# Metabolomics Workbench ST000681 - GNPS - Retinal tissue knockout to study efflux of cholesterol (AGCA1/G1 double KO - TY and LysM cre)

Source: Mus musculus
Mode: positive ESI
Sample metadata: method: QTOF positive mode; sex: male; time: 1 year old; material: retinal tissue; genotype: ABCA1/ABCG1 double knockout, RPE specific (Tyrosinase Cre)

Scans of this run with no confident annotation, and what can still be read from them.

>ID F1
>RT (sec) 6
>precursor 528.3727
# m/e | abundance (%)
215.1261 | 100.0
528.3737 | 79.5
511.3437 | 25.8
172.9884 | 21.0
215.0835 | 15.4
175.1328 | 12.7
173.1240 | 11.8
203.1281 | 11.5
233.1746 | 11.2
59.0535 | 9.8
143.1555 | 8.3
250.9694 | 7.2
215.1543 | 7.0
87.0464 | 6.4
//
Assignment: Tentative composition C25H54NO10+. This spectrum alone may not be enough to confirm it.

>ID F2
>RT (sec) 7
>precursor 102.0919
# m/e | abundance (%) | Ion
60.0442 | 100.0 | C2H6NO+
60.0803 | 21.7 | C3H10N+
//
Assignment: Tentative composition C5H12NO+.

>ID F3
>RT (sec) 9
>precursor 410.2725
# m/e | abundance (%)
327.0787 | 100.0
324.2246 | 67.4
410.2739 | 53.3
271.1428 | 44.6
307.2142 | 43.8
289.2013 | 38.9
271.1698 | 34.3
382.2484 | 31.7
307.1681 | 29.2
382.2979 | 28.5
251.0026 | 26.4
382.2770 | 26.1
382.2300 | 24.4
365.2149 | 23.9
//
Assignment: Precursor loses C2H7N to 365.2149.

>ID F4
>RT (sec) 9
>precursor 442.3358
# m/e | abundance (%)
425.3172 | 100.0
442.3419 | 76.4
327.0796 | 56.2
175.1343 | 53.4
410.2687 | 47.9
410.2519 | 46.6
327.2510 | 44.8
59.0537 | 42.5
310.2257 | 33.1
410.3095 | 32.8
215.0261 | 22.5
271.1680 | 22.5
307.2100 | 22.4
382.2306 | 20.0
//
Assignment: Precursor loses CH4O to 410.3095.

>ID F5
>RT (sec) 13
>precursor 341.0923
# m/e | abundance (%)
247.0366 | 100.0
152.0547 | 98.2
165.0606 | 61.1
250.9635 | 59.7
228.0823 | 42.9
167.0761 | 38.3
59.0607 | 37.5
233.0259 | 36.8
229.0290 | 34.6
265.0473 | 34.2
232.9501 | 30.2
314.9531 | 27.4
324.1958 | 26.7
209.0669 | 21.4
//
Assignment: Precursor loses C6H8O6 to 165.0606. Fragments with one fitting formula: 59.0607 C2H7N2+.

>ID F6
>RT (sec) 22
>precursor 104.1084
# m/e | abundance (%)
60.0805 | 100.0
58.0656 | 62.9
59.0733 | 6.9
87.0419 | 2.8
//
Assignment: Fragments with one fitting formula: 60.0805 C3H10N+, 58.0656 C3H8N+.

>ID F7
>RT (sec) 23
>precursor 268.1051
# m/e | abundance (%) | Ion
136.0620 | 100.0 | C5H6N5+
201.9335 | 60.4 | 
185.9597 | 42.0 | 
268.1060 | 30.1 | precursor
170.0318 | 11.1 | 
169.9846 | 6.0 | 
202.0575 | 5.2 | C5H8N5O4+
207.9674 | 5.0 | 
192.0117 | 4.5 | 
259.8907 | 3.7 | 
112.8970 | 3.7 | 
161.1342 | 3.5 | 
119.0346 | 3.0 | 
202.9730 | 2.9 | 
//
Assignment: Likely formula C10H13N5O4 ([M+H]+, ion C10H14N5O4+). A better scan would help confirm this.
Chance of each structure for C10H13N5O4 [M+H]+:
- Adenosine, Nc1ncnc2c1ncn2C1OC(CO)C(O)C1O (47%)
- none of these (53%)

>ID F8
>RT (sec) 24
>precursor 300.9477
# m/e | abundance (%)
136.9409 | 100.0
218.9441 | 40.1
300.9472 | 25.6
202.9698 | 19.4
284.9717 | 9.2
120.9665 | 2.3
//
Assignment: Likely inorganic or metal-containing ion.

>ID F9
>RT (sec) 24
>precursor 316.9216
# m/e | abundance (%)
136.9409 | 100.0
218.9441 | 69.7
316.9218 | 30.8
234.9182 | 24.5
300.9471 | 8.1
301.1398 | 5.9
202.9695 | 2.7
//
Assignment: Reads as salt cluster ion (C4H9O8PNaK2+).

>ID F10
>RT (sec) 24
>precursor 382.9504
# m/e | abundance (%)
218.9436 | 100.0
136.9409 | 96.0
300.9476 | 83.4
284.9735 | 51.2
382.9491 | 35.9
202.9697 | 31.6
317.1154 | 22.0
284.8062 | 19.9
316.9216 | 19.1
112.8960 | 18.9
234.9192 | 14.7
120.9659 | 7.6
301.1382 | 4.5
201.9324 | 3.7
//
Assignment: Likely inorganic or metal-containing ion.

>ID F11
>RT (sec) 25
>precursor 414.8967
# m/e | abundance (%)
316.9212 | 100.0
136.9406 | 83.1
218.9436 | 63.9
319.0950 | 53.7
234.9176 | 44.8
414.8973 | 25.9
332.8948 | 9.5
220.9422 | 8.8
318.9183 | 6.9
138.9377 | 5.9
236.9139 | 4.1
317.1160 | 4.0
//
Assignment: Likely inorganic or metal-containing ion.

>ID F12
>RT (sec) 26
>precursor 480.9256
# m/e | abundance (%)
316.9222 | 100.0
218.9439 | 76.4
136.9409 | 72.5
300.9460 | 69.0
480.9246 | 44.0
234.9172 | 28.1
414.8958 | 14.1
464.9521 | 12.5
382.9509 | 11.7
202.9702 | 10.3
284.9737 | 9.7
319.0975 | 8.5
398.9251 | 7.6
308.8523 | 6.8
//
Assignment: Likely inorganic or metal-containing ion.

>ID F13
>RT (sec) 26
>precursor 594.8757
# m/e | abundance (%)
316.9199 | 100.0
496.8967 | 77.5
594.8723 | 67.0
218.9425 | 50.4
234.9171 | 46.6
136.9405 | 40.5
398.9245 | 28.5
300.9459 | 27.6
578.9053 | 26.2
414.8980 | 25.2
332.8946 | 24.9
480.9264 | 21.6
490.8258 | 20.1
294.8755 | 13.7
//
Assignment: Likely inorganic or metal-containing ion.

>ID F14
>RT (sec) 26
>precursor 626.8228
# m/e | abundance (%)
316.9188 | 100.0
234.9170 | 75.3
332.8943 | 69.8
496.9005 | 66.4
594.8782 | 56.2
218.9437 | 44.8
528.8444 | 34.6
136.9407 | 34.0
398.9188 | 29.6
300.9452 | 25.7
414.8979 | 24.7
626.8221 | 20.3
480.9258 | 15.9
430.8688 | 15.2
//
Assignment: Likely inorganic or metal-containing ion.

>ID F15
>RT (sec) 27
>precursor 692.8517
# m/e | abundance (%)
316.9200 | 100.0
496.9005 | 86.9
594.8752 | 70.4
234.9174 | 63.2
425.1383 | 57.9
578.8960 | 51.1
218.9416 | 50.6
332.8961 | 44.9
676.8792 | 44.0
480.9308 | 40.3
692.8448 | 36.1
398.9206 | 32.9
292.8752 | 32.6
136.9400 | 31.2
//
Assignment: Likely inorganic or metal-containing ion. A better scan would help confirm this.

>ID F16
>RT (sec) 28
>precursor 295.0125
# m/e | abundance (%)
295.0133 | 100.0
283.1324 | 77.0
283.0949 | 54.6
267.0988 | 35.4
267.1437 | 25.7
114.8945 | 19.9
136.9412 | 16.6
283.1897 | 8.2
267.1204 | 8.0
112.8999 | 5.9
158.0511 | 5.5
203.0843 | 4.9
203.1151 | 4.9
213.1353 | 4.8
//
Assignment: Likely inorganic or metal-containing ion. A better scan would help confirm this.

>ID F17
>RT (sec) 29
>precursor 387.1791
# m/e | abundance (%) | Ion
105.0708 | 100.0 | C8H9+
387.1793 | 92.1 | precursor
337.1089 | 21.9 | 
327.1245 | 19.7 | C19H19O5+
234.9183 | 19.7 | 
121.0655 | 17.5 | C8H9O+
337.1453 | 14.1 | C21H21O4+
337.1848 | 9.0 | 
315.0820 | 6.7 | 
333.1638 | 6.0 | 
119.0486 | 5.3 | C8H7O+
267.1227 | 4.9 | C14H19O5+
332.8901 | 4.9 | 
333.1367 | 4.8 | C18H21O6+
//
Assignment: Tentatively Cc1ccc(C2OC3COC(c4ccc(C)cc4)OC3C(C(O)CO)O2)cc1 (C22H26O6, [M+H]+). A better scan would help confirm this.
Chance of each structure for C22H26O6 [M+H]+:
- Cc1ccc(C2OC3COC(c4ccc(C)cc4)OC3C(C(O)CO)O2)cc1 (51%)
- none of these (49%)

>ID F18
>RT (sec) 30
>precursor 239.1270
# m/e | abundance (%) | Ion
163.0757 | 100.0 | C10H11O2+
105.0348 | 26.2 | C7H5O+
59.0523 | 20.8 | 
239.1262 | 12.0 | precursor
53.0418 | 5.4 | 
121.1031 | 4.9 | 
123.0458 | 4.8 | 
213.1486 | 4.4 | 
213.1117 | 3.8 | 
221.1115 | 3.0 | 
137.0989 | 3.0 | 
123.0796 | 2.9 | 
197.1013 | 2.8 | 
181.1180 | 2.7 | 
//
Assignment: Likely formula C13H18O4 ([M+H]+, ion C13H19O4+). A better scan would help confirm this.
Chance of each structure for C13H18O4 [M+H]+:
- 1-(2-hydroxypropoxy)propan-2-yl benzoate, CC(O)COCC(C)OC(=O)c1ccccc1 (30%)
- 3-(3-hydroxypropoxy)propyl benzoate, O=C(OCCCOCCCO)c1ccccc1 (11%)
- 2-(2-hydroxypropoxy)propyl benzoate, CC(O)COC(C)COC(=O)c1ccccc1 (5%)
- 1-(1-hydroxypropan-2-yloxy)propan-2-yl benzoate, CC(CO)OCC(C)OC(=O)c1ccccc1 (5%)
- 2-(1-hydroxypropan-2-yloxy)propyl benzoate, CC(CO)OC(C)COC(=O)c1ccccc1 (3%)
- none of these (46%)

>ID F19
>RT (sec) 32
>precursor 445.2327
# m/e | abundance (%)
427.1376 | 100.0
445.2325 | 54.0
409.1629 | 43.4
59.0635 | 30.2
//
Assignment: Composition C24H33N2O6+; not identified further. Another ion of the same compound would help confirm this. Much of the strong signal is not assigned to this ion.

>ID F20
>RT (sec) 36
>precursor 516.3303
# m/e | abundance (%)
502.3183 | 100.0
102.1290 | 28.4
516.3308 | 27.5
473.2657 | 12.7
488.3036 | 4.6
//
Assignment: Fragments with one fitting formula: 102.1290 C6H16N+. Formula candidates: C30H46NO6+, score 0.37.

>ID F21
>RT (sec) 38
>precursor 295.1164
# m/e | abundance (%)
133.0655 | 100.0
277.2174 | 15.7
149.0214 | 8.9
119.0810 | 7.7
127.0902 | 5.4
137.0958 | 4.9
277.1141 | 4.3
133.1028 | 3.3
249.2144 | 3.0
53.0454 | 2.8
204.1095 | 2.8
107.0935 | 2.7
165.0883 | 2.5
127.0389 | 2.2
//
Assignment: Precursor loses C6H10O5 to 133.0655. Fragments with one fitting formula: 119.0810 C4H11N2O2+.

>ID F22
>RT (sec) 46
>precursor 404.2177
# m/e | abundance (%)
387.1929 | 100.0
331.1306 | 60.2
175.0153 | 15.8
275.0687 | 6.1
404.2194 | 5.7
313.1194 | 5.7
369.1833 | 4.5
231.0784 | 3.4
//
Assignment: Likely metal adduct ion.

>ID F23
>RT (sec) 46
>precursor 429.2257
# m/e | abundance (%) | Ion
119.0861 | 100.0 | C9H11+
135.0809 | 18.1 | C9H11O+
415.2122 | 10.9 | C24H31O6+
133.0651 | 9.1 | C9H9O+
117.0702 | 7.7 | C9H9+
133.1011 | 4.9 | C10H13+
115.0546 | 4.5 | C9H7+
429.2305 | 4.2 | precursor
//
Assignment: Tentative composition C25H33O6+.
Chance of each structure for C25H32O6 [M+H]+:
- Cc1ccc(C2OC3COC(c4ccc(C(C)C)cc4)OC3C(C(O)CO)O2)cc1C (9%)
- Cc1ccc(C2OCC3OC(c4ccc(C(C)C)cc4)OC(C(O)CO)C3O2)cc1C (5%)
- none of these (86%)

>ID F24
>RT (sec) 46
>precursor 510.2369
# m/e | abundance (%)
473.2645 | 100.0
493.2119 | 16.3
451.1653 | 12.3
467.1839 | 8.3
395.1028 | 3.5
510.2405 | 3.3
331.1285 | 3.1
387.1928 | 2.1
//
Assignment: Precursor loses NH3 to 493.2119, C3H9N to 451.1653.

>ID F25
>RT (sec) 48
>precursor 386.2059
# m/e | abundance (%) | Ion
369.1837 | 100.0 | C19H30O5P+
313.1211 | 86.3 | C15H22O5P+
386.2104 | 16.1 | precursor
230.2485 | 13.6 | 
257.0577 | 9.5 | C11H14O5P+
83.0509 | 5.1 | 
175.0155 | 4.5 | C6H8O4P+
227.0468 | 3.0 | 
133.0651 | 2.7 | 
//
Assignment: Tentative composition C19H33NO5P+.

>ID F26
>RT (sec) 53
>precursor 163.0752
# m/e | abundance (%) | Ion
105.0342 | 100.0 | C7H5O+
163.0760 | 82.8 | precursor
53.0415 | 46.2 | 
51.0270 | 17.1 | 
77.0396 | 15.0 | C6H5+
55.0211 | 6.1 | 
50.0182 | 4.4 | 
//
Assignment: Tentative composition C10H11O2+. A better scan would help confirm this.
Chance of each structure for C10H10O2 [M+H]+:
- Benzoylacetone, CC(=O)CC(=O)c1ccccc1 (13%)
- cyclopropyl benzoate, O=C(OC1CC1)c1ccccc1 (8%)
- 5-hex-2-ynylidenefuran-2-one, CCCC#CC=C1C=CC(=O)O1 (4%)
- Allyl benzoate, C=CCOC(=O)c1ccccc1 (3%)
- prop-1-en-2-yl benzoate, C=C(C)OC(=O)c1ccccc1 (3%)
- none of these (69%)

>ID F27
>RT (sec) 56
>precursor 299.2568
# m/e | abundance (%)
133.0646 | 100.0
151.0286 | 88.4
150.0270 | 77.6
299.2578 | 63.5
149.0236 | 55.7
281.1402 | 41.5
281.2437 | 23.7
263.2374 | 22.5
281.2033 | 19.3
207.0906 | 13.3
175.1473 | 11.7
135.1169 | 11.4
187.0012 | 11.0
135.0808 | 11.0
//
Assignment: Likely formula C18H34O3 ([M+H]+, ion C18H35O3+).

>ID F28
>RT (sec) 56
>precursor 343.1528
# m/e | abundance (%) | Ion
163.0755 | 100.0 | C10H11O2+
301.1411 | 41.4 | 
105.0349 | 11.0 | C7H5O+
299.2572 | 6.0 | 
343.1513 | 5.4 | precursor
//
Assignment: Tentatively Di(propylene glycol) dibenzoate, CC(COCC(C)OC(=O)c1ccccc1)OC(=O)c1ccccc1 (C20H22O5, [M+H]+). Class: Benzene and substituted derivatives.
Chance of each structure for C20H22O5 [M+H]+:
- Di(propylene glycol) dibenzoate, CC(COCC(C)OC(=O)c1ccccc1)OC(=O)c1ccccc1 (66%)
- 2-(2-benzoyloxypropoxy)propyl benzoate, CC(COC(=O)c1ccccc1)OCC(C)OC(=O)c1ccccc1 (9%)
- 3-(3-benzoyloxypropoxy)propyl benzoate, O=C(OCCCOCCCOC(=O)c1ccccc1)c1ccccc1 (8%)
- 2-(1-benzoyloxypropan-2-yloxy)propyl benzoate, CC(COC(=O)c1ccccc1)OC(C)COC(=O)c1ccccc1 (8%)
- none of these (9%)

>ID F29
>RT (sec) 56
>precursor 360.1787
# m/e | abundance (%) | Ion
163.0753 | 100.0 | C10H11O2+
343.1546 | 23.4 | C20H23O5+
105.0345 | 11.3 | C7H5O+
360.1809 | 5.0 | precursor
301.1407 | 3.9 | 
//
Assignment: [M+NH4]+ of C20H22O5; a weak lead is Di(propylene glycol) dibenzoate, CC(COCC(C)OC(=O)c1ccccc1)OC(=O)c1ccccc1 or something close to it.
Chance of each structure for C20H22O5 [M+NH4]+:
- Di(propylene glycol) dibenzoate, CC(COCC(C)OC(=O)c1ccccc1)OC(=O)c1ccccc1 (40%)
- 3-(3-benzoyloxypropoxy)propyl benzoate, O=C(OCCCOCCCOC(=O)c1ccccc1)c1ccccc1 (8%)
- 2-(2-benzoyloxypropoxy)propyl benzoate, CC(COC(=O)c1ccccc1)OCC(C)OC(=O)c1ccccc1 (4%)
- 2-(1-benzoyloxypropan-2-yloxy)propyl benzoate, CC(COC(=O)c1ccccc1)OC(C)COC(=O)c1ccccc1 (3%)
- none of these (45%)
